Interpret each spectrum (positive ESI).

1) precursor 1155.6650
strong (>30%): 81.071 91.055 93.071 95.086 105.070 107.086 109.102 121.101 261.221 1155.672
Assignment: By mass alone: 121.101 C9H13+, 109.102 C8H13+, 107.086 C8H11+, 105.070 C8H9+, 95.086 C7H11+, 93.071 C7H9+, 91.055 C7H7+, 81.071 C6H9+. Eluted at 13.5 min.

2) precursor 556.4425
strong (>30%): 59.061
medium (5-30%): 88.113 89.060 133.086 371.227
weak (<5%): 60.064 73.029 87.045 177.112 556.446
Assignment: Ion formula probably C28H62NO9+. Much of the strong signal is not assigned to this ion. Eluted at 4.7 min.

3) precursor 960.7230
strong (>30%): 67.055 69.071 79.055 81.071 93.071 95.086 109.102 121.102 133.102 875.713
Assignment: By mass alone: 133.102 C10H13+, 121.102 C9H13+, 109.102 C8H13+, 95.086 C7H11+, 93.071 C7H9+, 81.071 C6H9+, 79.055 C6H7+, 69.071 C5H9+, 67.055 C5H7+. Eluted at 14.8 min.

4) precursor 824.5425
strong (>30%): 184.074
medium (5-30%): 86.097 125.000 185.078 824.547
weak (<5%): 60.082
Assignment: Ion formula probably C45H79NO10P+. Eluted at 8.9 min.
Peak assignments: 60.082: C3H10N+ | 86.097: C5H12N+ | 125.000: C2H6O4P+ | 824.547: C45H79NO10P+ (precursor)

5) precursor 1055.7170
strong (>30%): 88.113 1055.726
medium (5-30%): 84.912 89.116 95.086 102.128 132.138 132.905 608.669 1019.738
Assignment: By mass alone: 132.138 C7H18NO+, 102.128 C6H16N+, 95.086 C7H11+, 88.113 C5H14N+. Eluted at 15.5 min.

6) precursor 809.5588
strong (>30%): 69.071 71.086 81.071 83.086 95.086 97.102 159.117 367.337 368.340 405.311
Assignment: By mass alone: 159.117 C12H15+, 97.102 C7H13+, 95.086 C7H11+, 83.086 C6H11+, 81.071 C6H9+, 71.086 C5H11+, 69.071 C5H9+. Eluted at 16.5 min.

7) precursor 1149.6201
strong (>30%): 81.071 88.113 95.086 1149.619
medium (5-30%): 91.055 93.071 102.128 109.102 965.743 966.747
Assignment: By mass alone: 109.102 C8H13+, 102.128 C6H16N+, 95.086 C7H11+, 93.071 C7H9+, 91.055 C7H7+, 88.113 C5H14N+, 81.071 C6H9+. Eluted at 14.6 min.

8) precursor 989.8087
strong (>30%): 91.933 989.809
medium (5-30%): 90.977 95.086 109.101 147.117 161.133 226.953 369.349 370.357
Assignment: By mass alone: 161.133 C12H17+, 147.117 C11H15+, 109.101 C8H13+, 95.086 C7H11+. Eluted at 18.2 min.

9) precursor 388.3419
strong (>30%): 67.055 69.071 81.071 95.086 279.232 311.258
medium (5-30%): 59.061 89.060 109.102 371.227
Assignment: The ion is C22H46NO4+. Likely class: Fatty Acyls. This scan alone may not settle the call. Eluted at 4.5 min.
Peak assignments: 67.055: C5H7+ | 69.071: C5H9+ | 81.071: C6H9+ | 95.086: C7H11+ | 109.102: C8H13+ | 311.258: C19H35O3+ (loss of C3H11NO)

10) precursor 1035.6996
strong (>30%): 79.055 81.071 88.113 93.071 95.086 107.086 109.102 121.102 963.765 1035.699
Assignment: By mass alone: 121.102 C9H13+, 109.102 C8H13+, 107.086 C8H11+, 95.086 C7H11+, 93.071 C7H9+, 88.113 C5H14N+, 81.071 C6H9+, 79.055 C6H7+. Eluted at 15.0 min.

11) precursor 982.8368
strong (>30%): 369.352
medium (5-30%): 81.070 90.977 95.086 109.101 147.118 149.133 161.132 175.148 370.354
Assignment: By mass alone: 149.133 C11H17+, 147.118 C11H15+, 109.101 C8H13+, 95.086 C7H11+, 81.070 C6H9+. Eluted at 17.9 min.

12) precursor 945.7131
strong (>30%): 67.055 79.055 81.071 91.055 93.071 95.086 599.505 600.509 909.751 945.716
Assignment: By mass alone: 95.086 C7H11+, 93.071 C7H9+, 91.055 C7H7+, 81.071 C6H9+, 79.055 C6H7+, 67.055 C5H7+. Eluted at 15.7 min.

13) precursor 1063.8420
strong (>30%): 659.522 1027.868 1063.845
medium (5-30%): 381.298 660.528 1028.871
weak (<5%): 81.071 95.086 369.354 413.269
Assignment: Precursor loses HCl to 1027.868. By mass alone: 95.086 C7H11+, 81.071 C6H9+. Eluted at 17.2 min.

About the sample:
Organism or sample type: Homo sapiens
Mass spectrometer: Q-Exactive
Preparation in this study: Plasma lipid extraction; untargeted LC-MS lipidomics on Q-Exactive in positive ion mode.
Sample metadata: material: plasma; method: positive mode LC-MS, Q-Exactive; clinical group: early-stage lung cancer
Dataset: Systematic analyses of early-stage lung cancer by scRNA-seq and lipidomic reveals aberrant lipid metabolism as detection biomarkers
